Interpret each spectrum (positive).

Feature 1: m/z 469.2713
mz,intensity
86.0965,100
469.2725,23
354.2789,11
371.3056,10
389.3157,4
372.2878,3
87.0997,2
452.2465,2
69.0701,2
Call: Small ions: 86.0965 C5H12N+. Often a marker: 86.0965 (leucine or isoleucine immonium); isomers are possible. Candidate ion formulas, none certain: C24H41N2O5S+ 0.47. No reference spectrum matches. Retention time: 2.3 min.

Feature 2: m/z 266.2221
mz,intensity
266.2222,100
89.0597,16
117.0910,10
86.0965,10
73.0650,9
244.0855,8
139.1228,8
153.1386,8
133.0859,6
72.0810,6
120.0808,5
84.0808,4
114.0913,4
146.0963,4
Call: Small ions: 153.1386 C9H17N2+, 139.1228 C8H15N2+, 120.0808 C8H10N+, 114.0913 C6H12NO+, 86.0965 C5H12N+, 84.0808 C5H10N+, 73.0650 C4H9O+, 72.0810 C4H10N+. Often a marker: 120.0808 (phenylalanine immonium), 86.0965 (leucine or isoleucine immonium), 84.0808 (lysine or pipecolate immonium); isomers are possible. Formula: undetermined. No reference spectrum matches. Retention time: 2.5 min.

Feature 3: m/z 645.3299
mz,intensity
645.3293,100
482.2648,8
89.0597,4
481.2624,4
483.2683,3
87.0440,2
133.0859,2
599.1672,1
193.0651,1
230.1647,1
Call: Small ions: 89.0597 C4H9O2+, 87.0440 C4H7O2+. Often a marker: 89.0597 (polyethylene glycol unit); isomers are possible. Formula: undetermined. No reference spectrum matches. Retention time: 2.5 min.

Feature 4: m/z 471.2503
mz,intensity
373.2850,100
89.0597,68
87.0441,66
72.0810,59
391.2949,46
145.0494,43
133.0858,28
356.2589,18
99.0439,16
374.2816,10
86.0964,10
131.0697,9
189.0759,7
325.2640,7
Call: Neutral losses: SO3 to 391.2949. Small ions: 99.0439 C5H7O2+, 89.0597 C4H9O2+, 87.0441 C4H7O2+, 86.0964 C5H12N+, 72.0810 C4H10N+. Often a marker: 89.0597 (polyethylene glycol unit); isomers are possible. Candidate ion formulas, none certain: C23H39N2O6S+ 0.09. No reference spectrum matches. Retention time: 2.9 min.

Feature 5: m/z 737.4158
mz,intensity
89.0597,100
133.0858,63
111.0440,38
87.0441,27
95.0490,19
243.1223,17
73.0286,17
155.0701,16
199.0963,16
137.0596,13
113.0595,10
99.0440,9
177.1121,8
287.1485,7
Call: Ion formula probably C32H65O18+. Another ion of the same compound would help confirm this. Retention time: 2.9 min.
Annotated peaks: 73.0286 C3H5O2+; 87.0441 C4H7O2+; 89.0597 C4H9O2+; 95.0490 C6H7O+; 99.0440 C5H7O2+; 111.0440 C6H7O2+; 113.0595 C6H9O2+; 137.0596 C8H9O2+; 155.0701 C8H11O3+; 177.1121 C8H17O4+; 199.0963 C10H15O4+; 243.1223 C12H19O5+; 287.1485 C14H23O6+

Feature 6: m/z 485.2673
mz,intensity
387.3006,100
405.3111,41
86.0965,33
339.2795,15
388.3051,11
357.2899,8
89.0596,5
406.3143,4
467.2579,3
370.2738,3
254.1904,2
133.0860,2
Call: Neutral losses: SO3 to 405.3111. Small ions: 86.0965 C5H12N+. Often a marker: 86.0965 (leucine or isoleucine immonium); isomers are possible. Candidate ion formulas, none certain: C24H41N2O6S+ 0.42. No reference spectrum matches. Retention time: 3.0 min.

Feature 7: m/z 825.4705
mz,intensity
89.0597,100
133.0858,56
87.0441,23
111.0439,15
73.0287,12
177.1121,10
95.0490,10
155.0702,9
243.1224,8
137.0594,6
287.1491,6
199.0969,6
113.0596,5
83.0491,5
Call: Small ions: 155.0702 C8H11O3+, 111.0439 C6H7O2+, 95.0490 C6H7O+, 89.0597 C4H9O2+, 87.0441 C4H7O2+, 73.0287 C3H5O2+. Often a marker: 89.0597 (polyethylene glycol unit); isomers are possible. Formula: undetermined. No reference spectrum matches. Retention time: 3.1 min.

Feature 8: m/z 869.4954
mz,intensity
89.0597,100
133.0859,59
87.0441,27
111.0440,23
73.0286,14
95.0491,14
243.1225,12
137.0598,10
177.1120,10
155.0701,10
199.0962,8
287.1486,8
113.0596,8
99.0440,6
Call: Small ions: 155.0701 C8H11O3+, 113.0596 C6H9O2+, 111.0440 C6H7O2+, 99.0440 C5H7O2+, 95.0491 C6H7O+, 89.0597 C4H9O2+, 87.0441 C4H7O2+, 73.0286 C3H5O2+. Often a marker: 89.0597 (polyethylene glycol unit); isomers are possible. Formula: undetermined. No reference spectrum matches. Retention time: 3.1 min.

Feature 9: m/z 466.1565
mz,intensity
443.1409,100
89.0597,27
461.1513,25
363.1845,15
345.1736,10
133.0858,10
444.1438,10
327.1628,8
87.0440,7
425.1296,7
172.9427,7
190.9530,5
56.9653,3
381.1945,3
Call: Small ions: 89.0597 C4H9O2+, 87.0440 C4H7O2+. Often a marker: 89.0597 (polyethylene glycol unit); isomers are possible. Formula: undetermined. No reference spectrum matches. Retention time: 3.6 min.

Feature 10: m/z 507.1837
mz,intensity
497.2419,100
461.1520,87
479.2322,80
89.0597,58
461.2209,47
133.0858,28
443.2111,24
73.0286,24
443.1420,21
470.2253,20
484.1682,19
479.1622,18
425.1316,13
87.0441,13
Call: Ion formula probably C24H28N4NaO7+. Another ion of the same compound would help confirm this. Retention time: 3.8 min.

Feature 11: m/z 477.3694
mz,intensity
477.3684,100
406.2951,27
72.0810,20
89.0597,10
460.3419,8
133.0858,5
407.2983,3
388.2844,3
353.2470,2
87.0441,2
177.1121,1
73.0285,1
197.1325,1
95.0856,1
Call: Ion formula probably C28H49N2O4+. Retention time: 3.8 min.
Annotated peaks: 72.0810 C4H10N+; 73.0285 C3H5O2+; 87.0441 C4H7O2+; 95.0856 C7H11+; 197.1325 C15H17+; 388.2844 C24H38NO3+ loss of C4H11NO; 406.2951 C24H40NO4+ loss of C4H9N; 460.3419 C28H46NO4+ loss of NH3; 477.3684 precursor

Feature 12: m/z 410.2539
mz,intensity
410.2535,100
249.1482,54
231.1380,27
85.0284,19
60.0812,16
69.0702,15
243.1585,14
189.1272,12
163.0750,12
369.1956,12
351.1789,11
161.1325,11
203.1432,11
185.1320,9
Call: Ion formula C22H36NO6+; adduct and structure open. Retention time: 4.4 min.
Annotated peaks: 60.0812 C3H10N+; 69.0702 C5H9+; 85.0284 C4H5O2+; 161.1325 C12H17+; 163.0750 C10H11O2+; 185.1320 C14H17+; 189.1272 C13H17O+; 203.1432 C14H19O+; 231.1380 C15H19O2+ loss of C7H17NO4; 243.1585 C13H23O4+ loss of C9H13NO2; 249.1482 C15H21O3+ loss of C7H15NO3; 351.1789 C19H27O6+ loss of C3H9N; 410.2535 precursor

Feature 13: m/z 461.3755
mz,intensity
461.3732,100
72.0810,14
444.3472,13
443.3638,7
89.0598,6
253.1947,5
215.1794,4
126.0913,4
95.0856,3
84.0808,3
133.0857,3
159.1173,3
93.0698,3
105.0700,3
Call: Neutral losses: H2O to 443.3638. Small ions: 159.1173 C12H15+, 126.0913 C7H12NO+, 105.0700 C8H9+, 95.0856 C7H11+, 93.0698 C7H9+, 89.0598 C4H9O2+, 84.0808 C5H10N+, 72.0810 C4H10N+. Often a marker: 89.0598 (polyethylene glycol unit), 84.0808 (lysine or pipecolate immonium); isomers are possible. Formula: undetermined. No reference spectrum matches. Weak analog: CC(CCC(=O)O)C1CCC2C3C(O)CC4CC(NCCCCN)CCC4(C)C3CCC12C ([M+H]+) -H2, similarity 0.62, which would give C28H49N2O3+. Retention time: 4.5 min.

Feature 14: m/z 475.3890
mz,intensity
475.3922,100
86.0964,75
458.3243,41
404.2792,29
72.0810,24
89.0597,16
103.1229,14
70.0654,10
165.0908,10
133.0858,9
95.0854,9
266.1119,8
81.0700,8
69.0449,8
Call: Small ions: 103.1229 C5H15N2+, 95.0854 C7H11+, 89.0597 C4H9O2+, 86.0964 C5H12N+, 81.0700 C6H9+, 72.0810 C4H10N+, 70.0654 C4H8N+, 69.0449 C3H5N2+. Often a marker: 89.0597 (polyethylene glycol unit), 86.0964 (leucine or isoleucine immonium); isomers are possible. Formula: undetermined. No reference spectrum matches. Retention time: 4.6 min.

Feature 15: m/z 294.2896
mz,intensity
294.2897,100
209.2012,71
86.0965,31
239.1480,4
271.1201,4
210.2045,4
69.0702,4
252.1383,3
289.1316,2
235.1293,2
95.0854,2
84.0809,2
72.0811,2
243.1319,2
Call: Ion formula probably C18H36N3+. Retention time: 4.9 min.
Annotated peaks: 69.0702 C5H9+; 86.0965 C5H12N+; 209.2012 C13H25N2+ loss of C5H11N; 294.2897 precursor

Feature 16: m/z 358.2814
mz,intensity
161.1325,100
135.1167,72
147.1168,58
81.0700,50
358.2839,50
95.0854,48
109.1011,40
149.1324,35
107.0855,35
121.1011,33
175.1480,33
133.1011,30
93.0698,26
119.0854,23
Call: Small ions: 161.1325 C12H17+, 149.1324 C11H17+, 147.1168 C11H15+, 135.1167 C10H15+, 121.1011 C9H13+, 119.0854 C9H11+, 109.1011 C8H13+, 107.0855 C8H11+, 95.0854 C7H11+, 93.0698 C7H9+, 81.0700 C6H9+. Formula: undetermined. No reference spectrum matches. Retention time: 5.0 min.

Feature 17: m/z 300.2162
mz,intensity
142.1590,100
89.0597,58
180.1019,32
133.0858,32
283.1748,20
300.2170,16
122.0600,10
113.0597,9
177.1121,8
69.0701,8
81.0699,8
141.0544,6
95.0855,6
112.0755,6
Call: Ion formula probably C16H30NO4+. Retention time: 5.1 min.
Annotated peaks: 69.0701 C5H9+; 81.0699 C6H9+; 95.0855 C7H11+; 112.0755 C6H10NO+ loss of C10H20O3; 113.0597 C6H9O2+ loss of C10H21NO2; 122.0600 C7H8NO+ loss of C9H22O3; 141.0544 C7H9O3+ loss of C9H21NO; 142.1590 C9H20N+ loss of C7H10O4; 300.2170 precursor

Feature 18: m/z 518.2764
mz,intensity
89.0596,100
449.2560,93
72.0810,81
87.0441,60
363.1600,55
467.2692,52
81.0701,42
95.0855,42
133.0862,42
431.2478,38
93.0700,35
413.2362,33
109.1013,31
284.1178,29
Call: Small ions: 109.1013 C8H13+, 95.0855 C7H11+, 93.0700 C7H9+, 89.0596 C4H9O2+, 87.0441 C4H7O2+, 81.0701 C6H9+, 72.0810 C4H10N+. Often a marker: 89.0596 (polyethylene glycol unit); isomers are possible. Formula: undetermined. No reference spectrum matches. Retention time: 5.1 min.

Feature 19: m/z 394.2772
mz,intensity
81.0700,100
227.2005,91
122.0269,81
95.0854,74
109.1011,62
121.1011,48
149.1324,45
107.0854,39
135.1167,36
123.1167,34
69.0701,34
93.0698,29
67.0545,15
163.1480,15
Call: [M+H]+ of C23H39NO2S; best candidate, uncertain: S-geranylgeranyl-cysteine, CC(C)=CCCC(C)=CCCC(C)=CCCC(C)=CCSCC(N)C(=O)O. Class: Prenol lipids. Retention time: 6.7 min.
Chance of each structure for C23H39NO2S [M+H]+: 0.58 S-geranylgeranyl-cysteine, CC(C)=CCCC(C)=CCCC(C)=CCCC(C)=CCSCC(N)C(=O)O; 0.06 CC(C)=CCCC(C)=CCC(C=C(C)CCC=C(C)C)SCC(N)C(=O)O; 0.05 CC(C)=CCCC(C)=CCCC(C)=CCCC(C)=CCNC(CS)C(=O)O; 0.03 CC(C)=CCCC(C)=CCCC(C)=CCCC(C)=CCOC(=O)C(N)CS; 0.28 none of these
Annotated peaks: 67.0545 C5H7+; 69.0701 C5H9+; 81.0700 C6H9+; 93.0698 C7H9+; 95.0854 C7H11+; 107.0854 C8H11+; 109.1011 C8H13+; 121.1011 C9H13+; 122.0269 C3H8NO2S+; 123.1167 C9H15+; 135.1167 C10H15+; 149.1324 C11H17+; 163.1480 C12H19+; 227.2005 C14H27O2+ loss of C9H13NS

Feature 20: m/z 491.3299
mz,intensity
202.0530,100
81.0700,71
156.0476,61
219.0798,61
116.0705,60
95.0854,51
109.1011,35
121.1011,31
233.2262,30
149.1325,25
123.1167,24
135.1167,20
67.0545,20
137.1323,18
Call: Small ions: 149.1325 C11H17+, 137.1323 C10H17+, 135.1167 C10H15+, 123.1167 C9H15+, 121.1011 C9H13+, 116.0705 C5H10NO2+, 109.1011 C8H13+, 95.0854 C7H11+, 81.0700 C6H9+, 67.0545 C5H7+. Candidate ion formulas, none certain: C28H47N2O3S+ 0.42. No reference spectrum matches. Retention time: 7.1 min.

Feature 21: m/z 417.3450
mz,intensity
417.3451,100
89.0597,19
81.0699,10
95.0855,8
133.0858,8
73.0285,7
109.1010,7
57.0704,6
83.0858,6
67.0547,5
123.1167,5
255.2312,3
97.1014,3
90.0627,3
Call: Small ions: 123.1167 C9H15+, 109.1010 C8H13+, 97.1014 C7H13+, 95.0855 C7H11+, 89.0597 C4H9O2+, 83.0858 C6H11+, 81.0699 C6H9+, 73.0285 C3H5O2+, 67.0547 C5H7+, 57.0704 C4H9+. Often a marker: 89.0597 (polyethylene glycol unit); isomers are possible. Formula: undetermined. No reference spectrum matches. Retention time: 7.5 min.

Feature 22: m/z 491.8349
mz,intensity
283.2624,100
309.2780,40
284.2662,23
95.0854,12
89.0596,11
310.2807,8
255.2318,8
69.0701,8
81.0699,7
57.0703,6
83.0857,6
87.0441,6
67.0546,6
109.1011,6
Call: Small ions: 109.1011 C8H13+, 95.0854 C7H11+, 89.0596 C4H9O2+, 87.0441 C4H7O2+, 83.0857 C6H11+, 81.0699 C6H9+, 69.0701 C5H9+, 67.0546 C5H7+, 57.0703 C4H9+. Formula: undetermined. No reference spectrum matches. Retention time: 7.9 min.

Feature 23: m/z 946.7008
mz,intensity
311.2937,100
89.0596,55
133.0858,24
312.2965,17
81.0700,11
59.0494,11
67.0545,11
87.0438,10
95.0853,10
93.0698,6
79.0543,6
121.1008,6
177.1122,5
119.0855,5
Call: Ion formula probably C48H100NO16+. This scan alone may not settle the call. Retention time: 8.4 min.
Chance of each structure for C48H96O16 [M+NH4]+: 0.24 CCCCCCCCC=CCCCCCCCCOCCOCCOCCOCCOCCOCCOCCOCCOCCOCCOCCOCCOCCOCCOCCO; 0.76 none of these
Annotated peaks: 59.0494 C3H7O+; 67.0545 C5H7+; 79.0543 C6H7+; 81.0700 C6H9+; 87.0438 C4H7O2+; 89.0596 C4H9O2+; 93.0698 C7H9+; 95.0853 C7H11+; 119.0855 C9H11+; 121.1008 C9H13+; 177.1122 C8H17O4+; 311.2937 C20H39O2+

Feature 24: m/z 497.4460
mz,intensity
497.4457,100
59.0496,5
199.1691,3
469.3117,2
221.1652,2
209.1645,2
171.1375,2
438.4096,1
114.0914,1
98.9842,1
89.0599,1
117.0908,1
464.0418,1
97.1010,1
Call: Small ions: 117.0908 C6H13O2+, 114.0914 C6H12NO+, 97.1010 C7H13+, 89.0599 C4H9O2+, 59.0496 C3H7O+. Often a marker: 89.0599 (polyethylene glycol unit); isomers are possible. Formula: undetermined. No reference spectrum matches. Retention time: 8.6 min.

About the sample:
Sample origin: Homo sapiens
MS platform: Q Exactive
Study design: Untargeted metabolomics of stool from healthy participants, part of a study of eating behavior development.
Run details: extract: ethanol-water (9:1); material: stool; clinical group: healthy; method: C18 RP-UHPLC, Q Exactive, positive mode
Project: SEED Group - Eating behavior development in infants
Tags: Metabolomics
Repository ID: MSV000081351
